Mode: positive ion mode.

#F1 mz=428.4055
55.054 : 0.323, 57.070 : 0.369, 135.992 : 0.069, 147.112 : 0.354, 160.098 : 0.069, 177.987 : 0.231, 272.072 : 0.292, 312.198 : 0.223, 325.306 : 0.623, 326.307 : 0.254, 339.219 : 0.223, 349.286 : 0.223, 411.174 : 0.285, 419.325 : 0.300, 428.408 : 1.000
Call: Small ions: 57.070 C4H9+, 55.054 C4H7+. Formula: undetermined. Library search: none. RT = 843 s CE 20.

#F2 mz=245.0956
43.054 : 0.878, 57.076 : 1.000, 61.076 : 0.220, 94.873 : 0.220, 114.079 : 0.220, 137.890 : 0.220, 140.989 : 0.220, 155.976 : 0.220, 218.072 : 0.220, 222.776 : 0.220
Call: Small ions: 61.076 C2H9N2+, 43.054 C3H7+. Formula: undetermined. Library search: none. RT = 844 s CE 20.

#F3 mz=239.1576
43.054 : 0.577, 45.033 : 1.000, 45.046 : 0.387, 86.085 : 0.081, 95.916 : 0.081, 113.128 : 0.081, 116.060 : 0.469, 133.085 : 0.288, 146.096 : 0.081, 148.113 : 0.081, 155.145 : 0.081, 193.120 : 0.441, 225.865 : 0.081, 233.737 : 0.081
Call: Small ions: 45.033 C2H5O+, 43.054 C3H7+. Formula: undetermined. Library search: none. RT = 826 s CE 20.

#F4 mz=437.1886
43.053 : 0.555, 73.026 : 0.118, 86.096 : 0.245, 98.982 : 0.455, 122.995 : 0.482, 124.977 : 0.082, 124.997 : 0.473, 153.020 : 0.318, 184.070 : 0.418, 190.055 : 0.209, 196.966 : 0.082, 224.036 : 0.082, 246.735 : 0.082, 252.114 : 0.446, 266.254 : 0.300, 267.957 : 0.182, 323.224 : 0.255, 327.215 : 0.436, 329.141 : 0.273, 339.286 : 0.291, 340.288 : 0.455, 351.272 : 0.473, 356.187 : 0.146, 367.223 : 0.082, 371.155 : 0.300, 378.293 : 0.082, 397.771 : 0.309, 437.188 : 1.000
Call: Small ions: 86.096 C5H12N+, 73.026 C3H5O2+, 43.053 C3H7+. Formula: undetermined. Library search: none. The spectrum may be mixed. RT = 827 s CE 20.

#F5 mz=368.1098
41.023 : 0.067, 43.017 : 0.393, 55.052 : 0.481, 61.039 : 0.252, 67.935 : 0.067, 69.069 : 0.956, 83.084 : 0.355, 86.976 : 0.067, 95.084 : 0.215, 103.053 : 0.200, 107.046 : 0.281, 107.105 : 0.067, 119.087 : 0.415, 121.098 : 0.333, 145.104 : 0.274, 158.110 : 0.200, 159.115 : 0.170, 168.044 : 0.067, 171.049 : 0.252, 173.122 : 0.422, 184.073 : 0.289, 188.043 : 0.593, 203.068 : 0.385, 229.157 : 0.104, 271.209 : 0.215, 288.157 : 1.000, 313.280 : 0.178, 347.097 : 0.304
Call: Neutral losses: SO3 to 288.157. Small ions: 83.084 C6H11+, 69.069 C5H9+, 43.017 C2H3O+. Tentative formulas, best first: C12H22N3O8S+, score 0.22. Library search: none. RT = 820 s CE 20.

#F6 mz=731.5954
124.999 : 0.049, 184.071 : 1.000 = C5H15NO4P+, 185.073 : 0.064, 204.086 : 0.094, 205.083 : 0.055 = C12H13O3+, 252.264 : 0.035, 264.267 : 0.089 = C18H34N+, 290.080 : 0.048, 292.097 : 0.047, 308.094 : 0.031, 333.007 : 0.036, 343.229 : 0.035, 357.934 : 0.026, 372.879 : 0.050, 444.212 : 0.033, 478.317 : 0.021, 572.519 : 0.039, 575.518 : 0.049, 612.593 : 0.035, 631.575 : 0.036, 641.614 : 0.024, 662.246 : 0.045, 703.534 : 0.035, 729.580 : 0.025, 731.599 : 0.062 = C41H84N2O6P+ precursor
Call: Best ion formula, uncertain: C41H84N2O6P+. Confidence 0.69. RT = 827 s CE 20.

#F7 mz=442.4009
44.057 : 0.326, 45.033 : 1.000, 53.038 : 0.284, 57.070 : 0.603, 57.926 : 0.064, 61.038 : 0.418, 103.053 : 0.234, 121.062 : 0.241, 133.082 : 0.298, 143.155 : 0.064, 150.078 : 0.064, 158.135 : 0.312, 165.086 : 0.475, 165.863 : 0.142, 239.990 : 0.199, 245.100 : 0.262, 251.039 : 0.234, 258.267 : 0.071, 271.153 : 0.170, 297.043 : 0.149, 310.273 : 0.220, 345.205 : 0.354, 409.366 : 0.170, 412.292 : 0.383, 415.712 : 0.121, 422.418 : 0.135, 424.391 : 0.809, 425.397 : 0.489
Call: Neutral losses: H2O to 424.391. Tentative formulas, best first: C30H52NO+, score 0.67; C25H52N3O3+, score 0.30. The first would be C30H51NO as [M+H]+. Under C30H52NO+: assigned ions: 424.391 C30H50N+, 103.053 C8H7+, 57.070 C4H9+, 53.038 C4H5+, 45.033 C2H5O+. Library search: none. RT = 827 s CE 20.

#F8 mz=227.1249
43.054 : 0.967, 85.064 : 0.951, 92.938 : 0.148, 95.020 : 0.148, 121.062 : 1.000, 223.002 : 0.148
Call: Small ions: 43.054 C3H7+. Tentative formulas, best first: C12H19O4+, score 0.46. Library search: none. RT = 847 s CE 20.

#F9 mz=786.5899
124.998 : 0.038, 166.061 : 0.022, 184.071 : 1.000 = C5H15NO4P+, 185.075 : 0.062, 784.575 : 0.124, 786.588 : 0.152 = C44H85NO8P+ precursor
Call: The ion is C44H85NO8P+. Class: Glycerophospholipids. A better scan would help confirm this. Confidence 0.91. RT = 838 s CE 20.

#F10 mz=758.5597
124.999 : 0.028, 184.071 : 1.000 = C5H15NO4P+, 758.558 : 0.345 = C42H81NO8P+ precursor
Call: Probably PC 34:2, C42H80NO8P, as [M+H]+. A better scan would help confirm this. Confidence 0.90. RT = 862 s CE 20.

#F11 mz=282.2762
41.038 : 0.494 = C3H5+, 45.033 : 1.000 = C2H5O+, 57.068 : 0.396 = C4H9+, 83.086 : 0.681 = C6H11+, 106.021 : 0.099, 133.086 : 0.670, 157.042 : 0.099, 196.038 : 0.483, 208.179 : 0.099, 208.210 : 0.450, 208.814 : 0.099
Call: Best ion formula, uncertain: C18H36NO+. May be an in-source fragment. Confidence 0.60. RT = 865 s CE 20.

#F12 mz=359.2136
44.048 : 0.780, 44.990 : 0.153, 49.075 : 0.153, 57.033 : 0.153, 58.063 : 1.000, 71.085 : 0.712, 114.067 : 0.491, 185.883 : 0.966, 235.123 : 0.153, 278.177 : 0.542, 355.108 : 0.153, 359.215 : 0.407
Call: Small ions: 71.085 C5H11+, 58.063 C3H8N+, 57.033 C3H5O+, 44.048 C2H6N+. Formula: undetermined. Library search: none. The spectrum may be mixed. RT = 823 s CE 20.

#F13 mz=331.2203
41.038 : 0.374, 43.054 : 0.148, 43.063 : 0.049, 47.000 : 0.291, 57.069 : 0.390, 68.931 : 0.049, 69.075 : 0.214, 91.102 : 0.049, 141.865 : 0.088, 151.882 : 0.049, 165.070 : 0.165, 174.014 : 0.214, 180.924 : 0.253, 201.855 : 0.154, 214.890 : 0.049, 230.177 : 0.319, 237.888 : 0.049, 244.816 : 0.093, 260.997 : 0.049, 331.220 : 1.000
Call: Small ions: 57.069 C4H9+, 43.054 C3H7+, 41.038 C3H5+. Tentative formulas, best first: C16H31N2O5+, score 0.13. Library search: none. RT = 850 s CE 20.

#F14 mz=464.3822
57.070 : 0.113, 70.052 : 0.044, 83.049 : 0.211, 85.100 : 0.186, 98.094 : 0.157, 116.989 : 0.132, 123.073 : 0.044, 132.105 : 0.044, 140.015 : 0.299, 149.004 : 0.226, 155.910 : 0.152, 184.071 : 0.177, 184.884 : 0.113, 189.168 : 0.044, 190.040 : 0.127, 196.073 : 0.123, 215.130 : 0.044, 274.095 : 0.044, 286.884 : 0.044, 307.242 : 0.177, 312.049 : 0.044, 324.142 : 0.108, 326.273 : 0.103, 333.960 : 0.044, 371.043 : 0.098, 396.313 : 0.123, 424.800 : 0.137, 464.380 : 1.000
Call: Small ions: 98.094 C6H12N+, 85.100 C6H13+, 57.070 C4H9+. Formula: undetermined. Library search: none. RT = 838 s CE 20.

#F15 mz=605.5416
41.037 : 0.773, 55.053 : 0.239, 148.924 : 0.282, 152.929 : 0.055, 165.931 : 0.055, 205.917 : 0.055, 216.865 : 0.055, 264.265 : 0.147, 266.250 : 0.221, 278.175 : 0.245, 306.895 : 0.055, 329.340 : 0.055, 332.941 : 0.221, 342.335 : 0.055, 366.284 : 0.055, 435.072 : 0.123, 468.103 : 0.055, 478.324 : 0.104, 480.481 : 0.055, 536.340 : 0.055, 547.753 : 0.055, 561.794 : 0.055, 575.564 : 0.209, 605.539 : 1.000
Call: The ion is C39H73O4+. A better scan would help confirm this. RT = 828 s CE 20.

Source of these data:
Sample origin: Homo sapiens
Instrument: Bruker TIMS tof MS
Preparation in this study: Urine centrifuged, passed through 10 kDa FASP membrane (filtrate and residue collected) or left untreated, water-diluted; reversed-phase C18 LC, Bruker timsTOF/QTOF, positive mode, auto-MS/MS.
Material: urine
Extract: FASP filtrate
This injection: factor: Metabolite peak Area; chromatography: Reversed phase; Bruker Intensity Solo 1.8 C18-2 (2.1 × 100 mm 1.8 μm 90 Å); sample source: Urine
Study: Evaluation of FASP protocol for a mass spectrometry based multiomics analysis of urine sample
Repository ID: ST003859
